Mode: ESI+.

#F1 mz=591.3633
pk 89.061 26 = C4H9O2+ (piece *CCOCCO)
pk 133.086 35 = C6H13O3+ (piece *CCOCCOCCO)
pk 247.087 11
pk 267.159 100 = C15H23O4+
pk 283.125 23
pk 301.133 17
pk 307.114 11
pk 309.170 14 = C17H25O5+
pk 347.147 11
pk 349.163 18
pk 351.175 29
pk 365.133 13 = C11H25O13+
pk 419.135 11
pk 563.186 11
Likely HO-PEG13-OH, OCCOCCOCCOCCOCCOCCOCCOCCOCCOCCOCCOCCOCCO (C26H54O14, [M+H]+). This scan alone may not settle the call. Confidence 0.71. Elutes at 3.5 min.
Structure candidates for C26H54O14 [M+H]+, most likely first: HO-PEG13-OH, OCCOCCOCCOCCOCCOCCOCCOCCOCCOCCOCCOCCOCCO (71%); something else (29%)

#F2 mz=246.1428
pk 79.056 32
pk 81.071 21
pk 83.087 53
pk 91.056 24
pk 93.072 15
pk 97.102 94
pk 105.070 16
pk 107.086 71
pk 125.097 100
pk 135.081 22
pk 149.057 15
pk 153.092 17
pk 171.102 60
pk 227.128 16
Unknown. Elutes at 3.5 min.

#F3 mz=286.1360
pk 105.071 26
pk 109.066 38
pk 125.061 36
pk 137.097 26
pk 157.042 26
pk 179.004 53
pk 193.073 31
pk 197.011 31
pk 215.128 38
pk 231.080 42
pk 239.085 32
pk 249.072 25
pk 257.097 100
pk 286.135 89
Unknown. Elutes at 3.5 min.

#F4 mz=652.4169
pk 87.044 10 = C4H7O2+
pk 89.061 31 = C4H9O2+
pk 133.087 77 = C6H13O3+
pk 134.089 7
pk 175.098 5 = C8H15O4+
pk 177.113 30 = C8H17O4+
pk 221.139 8 = C10H21O5+
pk 285.131 4
pk 307.156 6 = C17H23O5+
pk 337.107 100
pk 338.109 21
pk 635.391 13 = C28H59O15+ (NH3 lost)
pk 636.396 5
pk 652.417 8 = precursor
Composition C28H62NO15+; not identified further. Confidence 0.98. Elutes at 3.5 min.

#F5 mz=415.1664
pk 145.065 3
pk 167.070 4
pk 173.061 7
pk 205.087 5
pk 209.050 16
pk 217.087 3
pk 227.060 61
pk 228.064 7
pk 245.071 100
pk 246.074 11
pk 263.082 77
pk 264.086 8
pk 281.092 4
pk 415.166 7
Formula candidates: C22H27N2O4S+ (score 0.12, explains 98%). Elutes at 3.6 min.

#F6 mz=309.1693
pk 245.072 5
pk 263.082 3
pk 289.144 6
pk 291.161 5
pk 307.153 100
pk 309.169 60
Tentative composition C15H26NaO5+. This scan alone may not settle the call. Elutes at 3.6 min.

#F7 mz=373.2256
pk 107.086 33 = C8H11+
pk 109.102 80 = C8H13+
pk 119.086 27 = C9H11+
pk 123.118 20 = C9H15+
pk 133.102 39 = C10H13+
pk 135.117 100 = C10H15+
pk 137.097 32 = C9H13O+
pk 149.061 39 = C9H9O2+
pk 149.133 19 = C11H17+
pk 151.148 22 = C11H19+
pk 175.149 47 = C13H19+
pk 179.070 19 = C10H11O3+
pk 193.160 64 = C13H21O+
pk 211.170 44 = C13H23O2+
Likely formula C19H32O7 ([M+H]+, ion C19H33O7+). This scan alone may not settle the call. Confidence 0.82. Elutes at 3.6 min.
Structure candidates for C19H32O7 [M+H]+, most likely first: CC1=CC(=O)CC(C)(C)C1CCC(C)OC1OC(CO)C(O)C(O)C1O (10%); something else (90%)

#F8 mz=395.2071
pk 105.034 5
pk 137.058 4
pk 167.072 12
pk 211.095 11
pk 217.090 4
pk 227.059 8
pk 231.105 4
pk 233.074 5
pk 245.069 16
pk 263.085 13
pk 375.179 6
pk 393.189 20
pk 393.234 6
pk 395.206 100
Tentative composition C19H32NaO7+. This ion alone may not settle the call. Elutes at 3.7 min.

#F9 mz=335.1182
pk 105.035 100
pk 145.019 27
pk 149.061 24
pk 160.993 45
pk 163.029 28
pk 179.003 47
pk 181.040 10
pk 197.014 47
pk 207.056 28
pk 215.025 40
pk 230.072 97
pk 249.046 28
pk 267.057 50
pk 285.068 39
Likely metal adduct ion. Confidence 0.66. Elutes at 3.8 min.

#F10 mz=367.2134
pk 105.035 5 = C7H5O+
pk 179.004 10
pk 233.117 7 = C14H17O3+
pk 251.128 62 = C14H19O4+
pk 252.130 7
pk 263.112 5
pk 267.057 5
pk 293.140 10 = C16H21O5+ (C4H10O lost)
pk 309.168 5 = C17H25O5+ (C3H6O lost)
pk 349.203 21 = C20H29O5+ (H2O lost)
pk 350.202 5
pk 365.140 13
pk 365.197 35
pk 367.213 100 = precursor
Tentative composition C20H31O6+. Confidence 0.64. Elutes at 3.9 min.

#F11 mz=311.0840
pk 92.051 15 = C6H6N+
pk 108.046 41 = C6H6NO+
pk 127.051 4 = C5H7N2O2+
pk 141.054 4 = C7H9O3+
pk 154.063 10 = C6H8N3O2+
pk 155.070 7 = C8H11O3+
pk 156.013 39 = C6H6NO2S+
pk 156.078 100 = C6H10N3O2+
pk 157.081 7
pk 173.060 7
pk 218.025 10 = C6H8N3O4S+ (C6H7N lost)
pk 230.082 5
pk 245.105 11 = C12H13N4O2+ (H2O2S lost)
pk 311.084 17 = precursor
[M+H]+ of C12H14N4O4S; best candidate, uncertain: Sulfadimethoxine, COc1cc(NS(=O)(=O)c2ccc(N)cc2)nc(OC)n1. This scan alone may not settle the call. Confidence 0.68. Elutes at 3.9 min.
Structure candidates for C12H14N4O4S [M+H]+, most likely first: Sulfadimethoxine, COc1cc(NS(=O)(=O)c2ccc(N)cc2)nc(OC)n1 (68%); sulphamoprine, COc1cc(OC)nc(NS(=O)(=O)c2ccc(N)cc2)n1 (8%); Sulfadoxine, COc1ncnc(NS(=O)(=O)c2ccc(N)cc2)c1OC (4%); something else (20%)

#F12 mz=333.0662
pk 105.035 41 = C7H5O+
pk 137.062 17
pk 145.018 7
pk 149.061 100 = C9H9O2+
pk 150.066 19
pk 151.077 5
pk 179.003 7
pk 207.056 5
pk 215.025 10
pk 267.058 5 = C10H11N4O3S+ (C2H3NaO lost)
pk 277.097 5 = C12H13N4O4+ (HNaS lost)
pk 285.065 5
pk 331.212 72
pk 333.065 31 = precursor
[M+Na]+ of C12H14N4O4S; best candidate, uncertain: Sulfadimethoxine, COc1cc(NS(=O)(=O)c2ccc(N)cc2)nc(OC)n1. This ion alone may not settle the call. Confidence 0.65. Elutes at 3.9 min.

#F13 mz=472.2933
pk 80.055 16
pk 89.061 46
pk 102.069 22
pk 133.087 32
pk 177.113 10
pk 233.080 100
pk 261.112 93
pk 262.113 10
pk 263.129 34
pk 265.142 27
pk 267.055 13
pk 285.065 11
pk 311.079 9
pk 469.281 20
Fragments with one fitting formula: 89.061 C4H9O2+. Commonly read as 89.061 (polyethylene glycol unit), though other structures fit. Elutes at 3.9 min.

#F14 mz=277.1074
pk 105.035 3 = C7H5O+
pk 116.063 2
pk 117.070 2 = C9H9+
pk 129.070 2 = C10H9+
pk 143.085 2 = C11H11+
pk 145.065 2 = C10H9O+
pk 149.058 2
pk 183.081 3 = C13H11O+ (C2H6O4 lost)
pk 199.077 3 = C13H11O2+ (C2H6O3 lost)
pk 211.076 14 = C14H11O2+ (CH6O3 lost)
pk 212.081 2
pk 225.092 5
pk 237.092 6
pk 277.107 100 = precursor
Tentative composition C15H17O5+. Confidence 0.59. Elutes at 4.0 min.

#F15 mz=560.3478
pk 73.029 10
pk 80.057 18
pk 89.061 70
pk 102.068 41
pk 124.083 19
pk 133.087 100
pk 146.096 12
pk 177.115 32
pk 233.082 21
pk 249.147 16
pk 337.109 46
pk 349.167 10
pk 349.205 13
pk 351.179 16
Fragments with one fitting formula: 89.061 C4H9O2+, 73.029 C3H5O2+. Commonly read as 89.061 (polyethylene glycol unit), though other structures fit. Elutes at 4.1 min.

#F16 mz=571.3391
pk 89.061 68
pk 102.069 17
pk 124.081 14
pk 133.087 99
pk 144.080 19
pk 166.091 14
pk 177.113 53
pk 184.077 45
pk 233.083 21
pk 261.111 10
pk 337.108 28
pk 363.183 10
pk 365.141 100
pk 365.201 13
Fragments with one fitting formula: 89.061 C4H9O2+. Commonly read as 89.061 (polyethylene glycol unit), though other structures fit. Elutes at 4.1 min.

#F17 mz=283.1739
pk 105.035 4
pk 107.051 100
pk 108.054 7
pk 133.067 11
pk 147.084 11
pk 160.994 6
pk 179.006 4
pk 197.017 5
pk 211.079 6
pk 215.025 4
Formula candidates: C16H27O2S+ (score 0.15, explains 57%). Elutes at 4.2 min.

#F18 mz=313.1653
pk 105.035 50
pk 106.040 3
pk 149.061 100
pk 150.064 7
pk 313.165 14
Formula candidates: C17H21N4O2+ (score 0.19, explains 78%). Elutes at 4.2 min.

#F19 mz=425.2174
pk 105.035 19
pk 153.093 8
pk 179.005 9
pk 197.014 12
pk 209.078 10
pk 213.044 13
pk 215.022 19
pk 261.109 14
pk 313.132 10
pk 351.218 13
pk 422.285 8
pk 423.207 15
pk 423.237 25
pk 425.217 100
Precursor loses C2H2O3 to 351.218. Elutes at 4.5 min.

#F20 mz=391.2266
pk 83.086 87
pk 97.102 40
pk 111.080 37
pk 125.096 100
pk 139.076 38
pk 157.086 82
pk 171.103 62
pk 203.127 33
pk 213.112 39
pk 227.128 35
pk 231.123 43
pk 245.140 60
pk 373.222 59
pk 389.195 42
Fragments with one fitting formula: 97.102 C7H13+, 83.086 C6H11+. Formula candidates: C19H36O6P+ (score 0.27, explains 86%). Elutes at 4.5 min.

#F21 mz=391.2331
pk 79.056 35 = C6H7+
pk 83.087 57 = C6H11+
pk 97.103 34 = C7H13+
pk 111.081 37 = C7H11O+
pk 125.096 100 = C8H13O+
pk 149.096 51 = C10H13O+
pk 157.087 38 = C8H13O3+
pk 171.102 66 = C9H15O3+
pk 189.112 45 = C9H17O4+
pk 215.022 61
pk 227.129 63 = C12H19O4+
pk 245.142 44 = C12H21O5+
pk 373.220 46 = C19H33O7+ (H2O lost)
pk 389.195 84
Tentative composition C19H35O8+. Elutes at 4.5 min.

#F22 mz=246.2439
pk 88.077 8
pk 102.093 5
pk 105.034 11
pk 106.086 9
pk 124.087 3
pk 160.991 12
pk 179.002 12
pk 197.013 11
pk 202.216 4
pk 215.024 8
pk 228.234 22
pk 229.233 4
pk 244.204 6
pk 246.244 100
Composition C14H32NO2+; not identified further. This scan alone may not settle the call. Elutes at 4.6 min.

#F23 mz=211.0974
pk 77.040 6 = C6H5+
pk 105.034 100 = C7H5O+
pk 106.038 10
pk 149.060 48 = C9H9O2+ (C2H6O2 lost)
Tentatively 2-(2-Hydroxyethoxy)ethyl benzoate, O=C(OCCOCCO)c1ccccc1 or a related isomer (C11H14O4, [M+H]+). Confidence 0.52. Elutes at 4.6 min.
Structure candidates for C11H14O4 [M+H]+, most likely first: 2-(2-Hydroxyethoxy)ethyl benzoate, O=C(OCCOCCO)c1ccccc1 (44%); something else (56%)

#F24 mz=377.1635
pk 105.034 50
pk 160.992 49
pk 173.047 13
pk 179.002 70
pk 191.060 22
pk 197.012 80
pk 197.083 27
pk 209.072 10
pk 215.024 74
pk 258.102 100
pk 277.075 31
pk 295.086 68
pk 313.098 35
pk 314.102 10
Formula candidates: C18H25N4O3S+ (score 0.14, explains 100%). Elutes at 4.7 min.

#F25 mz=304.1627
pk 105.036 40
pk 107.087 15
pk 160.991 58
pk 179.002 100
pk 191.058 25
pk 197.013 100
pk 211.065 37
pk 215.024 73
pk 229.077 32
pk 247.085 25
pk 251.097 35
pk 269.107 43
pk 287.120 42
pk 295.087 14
Fragments with one fitting formula: 107.087 C8H11+. Elutes at 4.7 min.

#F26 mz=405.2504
pk 97.102 39 = C7H13+
pk 107.086 28 = C8H11+
pk 125.096 100 = C8H13O+
pk 135.081 13 = C9H11O+
pk 143.107 21 = C8H15O2+
pk 153.092 15 = C9H13O2+
pk 171.102 84 = C9H15O3+
pk 189.113 57 = C9H17O4+
pk 217.144 58 = C11H21O4+
pk 227.128 72 = C12H19O4+
pk 245.138 60 = C12H21O5+
pk 369.229 19 = C20H33O6+ (2 H2O lost)
pk 387.239 50 = C20H35O7+ (H2O lost)
pk 388.242 14
Tentative composition C20H37O8+. Elutes at 4.7 min.

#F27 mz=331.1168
pk 105.034 23 = C7H5O+
pk 107.088 4
pk 121.102 6 = C9H13+
pk 131.086 4 = C10H11+
pk 145.103 3 = C11H13+
pk 147.116 4 = C11H15+
pk 149.060 65 = C9H9O2+
pk 150.063 5
pk 161.134 4
pk 179.001 7
pk 197.012 5
pk 269.191 4
pk 329.177 7
pk 331.117 100 = precursor
Likely formula C18H18O6 ([M+H]+, ion C18H19O6+). Class: Benzene and substituted derivatives. This scan alone may not settle the call. Confidence 0.87. Elutes at 4.8 min.
Structure candidates for C18H18O6 [M+H]+, most likely first: O=C(OCCOOCCOC(=O)c1ccccc1)c1ccccc1 (in silico) (9%); O=C(OCCOCCOC(=O)c1ccccc1O)c1ccccc1 (in silico) (3%); something else (88%)

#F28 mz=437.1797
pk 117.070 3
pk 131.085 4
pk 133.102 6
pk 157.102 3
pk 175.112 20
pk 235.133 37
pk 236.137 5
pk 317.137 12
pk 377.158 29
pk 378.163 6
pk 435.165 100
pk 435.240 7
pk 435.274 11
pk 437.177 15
Likely formula C20H30O9 ([M+Na]+, ion C20H30NaO9+). Elutes at 4.8 min.

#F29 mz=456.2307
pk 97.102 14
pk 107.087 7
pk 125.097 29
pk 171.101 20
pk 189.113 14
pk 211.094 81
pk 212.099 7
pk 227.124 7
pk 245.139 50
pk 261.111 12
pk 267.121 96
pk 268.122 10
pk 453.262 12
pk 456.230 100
Fragments with one fitting formula: 107.087 C8H11+, 97.102 C7H13+. Formula candidates: C25H34N3O3S+ (score 0.13, explains 96%). Elutes at 4.9 min.

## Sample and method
Acquired on: maXis
Sample metadata: dose: medium; material: swab
Title: International Space Station Swab Testing - Maxis
